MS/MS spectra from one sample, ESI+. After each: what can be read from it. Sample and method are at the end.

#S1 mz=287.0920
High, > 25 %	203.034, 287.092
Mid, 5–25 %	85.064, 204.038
Fragments: 203.034 C11H7O4+, 85.064 C5H9O+. [M+H]+ of C16H14O5, probably Oxypeucedanin, CC1(C)OC1COc1c2ccoc2cc2oc(=O)ccc12. Likely class: Coumarins and derivatives. Confidence 0.86. It comes off at 5.0 min.
Chance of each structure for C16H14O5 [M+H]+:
- Oxypeucedanin, CC1(C)OC1COc1c2ccoc2cc2oc(=O)ccc12 (0.86)
- Pabulenol, C=C(C)C(O)COc1c2ccoc2cc2oc(=O)ccc12 (0.03)
- none of these (0.11)

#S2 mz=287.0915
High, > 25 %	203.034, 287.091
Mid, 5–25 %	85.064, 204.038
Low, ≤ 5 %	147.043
Main product ions: 203.034 C11H7O4+, 85.064 C5H9O+. [M+H]+ of C16H14O5, probably Oxypeucedanin, CC1(C)OC1COc1c2ccoc2cc2oc(=O)ccc12. Likely class: Coumarins and derivatives. Confidence 0.86. It comes off at 5.1 min.
Chance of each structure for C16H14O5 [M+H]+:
- Oxypeucedanin, CC1(C)OC1COc1c2ccoc2cc2oc(=O)ccc12 (0.86)
- Pabulenol, C=C(C)C(O)COc1c2ccoc2cc2oc(=O)ccc12 (0.03)
- none of these (0.11)

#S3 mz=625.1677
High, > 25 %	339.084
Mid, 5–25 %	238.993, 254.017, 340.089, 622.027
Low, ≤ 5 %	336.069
Tentative composition C33H30NaO11+. Likely class: Coumarins and derivatives. Confidence 0.72. It comes off at 5.1 min.
Chance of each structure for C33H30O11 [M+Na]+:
- COc1c2c(c(OCC3OC3(C)C)c3occc13)OC1(C=C2)OC(COc2c3ccoc3cc3oc(=O)ccc23)C(C)(C)O1 (0.12)
- C=C(C)C(COc1c2occc2c(OC)c2ccc(=O)oc12)OC(C)(C)C(O)COc1c2ccoc2cc2oc(=O)ccc12 (0.07)
- COc1c2ccoc2c(OCC2OC3(C=Cc4cc5ccoc5c(OCC5OC5(C)C)c4O3)OC2(C)C)c2oc(=O)ccc12 (in silico) (0.03)
- none of these (0.78)

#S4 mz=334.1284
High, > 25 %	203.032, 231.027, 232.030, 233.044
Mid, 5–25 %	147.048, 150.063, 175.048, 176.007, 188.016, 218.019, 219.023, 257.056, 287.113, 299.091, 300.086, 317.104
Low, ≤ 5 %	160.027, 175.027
Assigned ions: 299.091 C17H15O5+, 233.044 C12H9O5+, 231.027 C12H7O5+, 203.032 C11H7O4+. Likely Byakangelicol, COc1c2ccoc2c(OCC2OC2(C)C)c2oc(=O)ccc12 or a close isomer (C17H16O6, [M+NH4]+). Likely class: Coumarins and derivatives. Confidence 0.72. It comes off at 5.1 min.
Chance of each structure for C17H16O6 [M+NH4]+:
- Byakangelicol, COc1c2ccoc2c(OCC2OC2(C)C)c2oc(=O)ccc12 (0.40)
- Isobyakangelicol, COc1c2ccoc2c(OCC(=O)C(C)C)c2oc(=O)ccc12 (0.19)
- Apaensin, C=C(C)C(O)COc1c2ccoc2c(OC)c2oc(=O)ccc12 (0.11)
- none of these (0.30)

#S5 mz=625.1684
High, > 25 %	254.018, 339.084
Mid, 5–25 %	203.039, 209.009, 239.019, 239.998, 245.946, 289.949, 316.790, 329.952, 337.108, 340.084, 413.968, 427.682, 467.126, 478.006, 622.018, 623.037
Tentative composition C33H30NaO11+. Likely class: Coumarins and derivatives. This scan alone may not settle the call. Confidence 0.71. It comes off at 5.1 min.
Chance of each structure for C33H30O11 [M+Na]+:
- COc1c2c(c(OCC3OC3(C)C)c3occc13)OC1(C=C2)OC(COc2c3ccoc3cc3oc(=O)ccc23)C(C)(C)O1 (0.08)
- C=C(C)C(COc1c2occc2c(OC)c2ccc(=O)oc12)OC(C)(C)C(O)COc1c2ccoc2cc2oc(=O)ccc12 (0.04)
- none of these (0.88)

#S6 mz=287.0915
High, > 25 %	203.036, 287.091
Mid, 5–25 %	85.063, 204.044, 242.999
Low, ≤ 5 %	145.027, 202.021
The ion is C16H15O5+. This scan alone may not settle the call. Much of the strong signal is not assigned to this ion. It comes off at 5.1 min.

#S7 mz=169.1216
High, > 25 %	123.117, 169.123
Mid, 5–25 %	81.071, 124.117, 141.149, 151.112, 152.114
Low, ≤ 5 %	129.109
The ion is C10H17O2+. This scan alone may not settle the call. Confidence 0.98. It comes off at 5.3 min.

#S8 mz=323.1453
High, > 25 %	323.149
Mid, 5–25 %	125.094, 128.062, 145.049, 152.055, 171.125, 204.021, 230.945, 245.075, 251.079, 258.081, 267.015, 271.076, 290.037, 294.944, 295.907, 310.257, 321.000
Tentative composition C15H24NaO6+. This ion alone may not settle the call. It comes off at 5.6 min.

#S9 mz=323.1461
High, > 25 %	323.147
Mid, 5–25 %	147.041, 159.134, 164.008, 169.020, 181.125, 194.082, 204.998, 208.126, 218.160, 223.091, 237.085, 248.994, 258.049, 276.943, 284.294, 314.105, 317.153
Tentative composition C15H24NaO6+. This ion alone may not settle the call. It comes off at 5.6 min.

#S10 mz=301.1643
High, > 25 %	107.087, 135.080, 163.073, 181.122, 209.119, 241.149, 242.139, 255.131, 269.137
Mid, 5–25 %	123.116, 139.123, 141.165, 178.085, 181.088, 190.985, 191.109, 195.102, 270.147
Tentative composition C15H25O6+. This ion alone may not settle the call. Confidence 0.86. It comes off at 5.7 min.

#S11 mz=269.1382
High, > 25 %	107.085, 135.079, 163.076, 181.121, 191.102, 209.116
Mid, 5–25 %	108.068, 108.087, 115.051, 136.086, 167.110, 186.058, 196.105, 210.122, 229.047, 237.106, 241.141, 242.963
Likely formula C14H20O5 ([M+H]+, ion C14H21O5+). This scan alone may not settle the call. Confidence 0.74. It comes off at 5.7 min.

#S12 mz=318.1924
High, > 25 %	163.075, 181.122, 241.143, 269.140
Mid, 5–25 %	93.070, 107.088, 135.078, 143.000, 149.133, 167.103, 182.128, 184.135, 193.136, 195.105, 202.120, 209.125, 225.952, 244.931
The ion is C15H28NO6+. This scan alone may not settle the call. It comes off at 5.8 min.

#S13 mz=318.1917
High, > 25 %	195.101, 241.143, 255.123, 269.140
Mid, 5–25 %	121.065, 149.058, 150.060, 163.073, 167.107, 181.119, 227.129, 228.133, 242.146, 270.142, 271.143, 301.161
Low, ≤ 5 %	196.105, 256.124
The ion is C15H28NO6+. This scan alone may not settle the call. It comes off at 6.0 min.

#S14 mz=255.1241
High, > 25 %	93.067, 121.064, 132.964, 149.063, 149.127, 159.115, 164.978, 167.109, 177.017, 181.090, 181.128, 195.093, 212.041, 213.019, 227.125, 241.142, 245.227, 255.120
Tentative composition C13H19O5+. This scan alone may not settle the call. Much of the strong signal is not assigned to this ion. It comes off at 6.0 min.

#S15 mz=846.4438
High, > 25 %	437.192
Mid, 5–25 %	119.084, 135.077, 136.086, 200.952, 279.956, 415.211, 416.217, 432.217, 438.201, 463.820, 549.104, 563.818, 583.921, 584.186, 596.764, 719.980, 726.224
Tentatively Dimethyldibenzylidene sorbitol, Cc1ccc(C2OC3COC(c4ccc(C)c(C)c4)OC3C(C(O)CO)O2)cc1C or a related isomer (C24H30O6, [2M+NH4]+). This ion alone may not settle the call. Confidence 0.68. It comes off at 6.2 min.

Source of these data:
Source: Citrus medica
Instrument: maXis 4G
Study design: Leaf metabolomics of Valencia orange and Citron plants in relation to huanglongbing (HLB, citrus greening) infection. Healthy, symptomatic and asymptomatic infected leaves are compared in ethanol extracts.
Strain: Citron
Material: leaf
Extract: ethanol
Project: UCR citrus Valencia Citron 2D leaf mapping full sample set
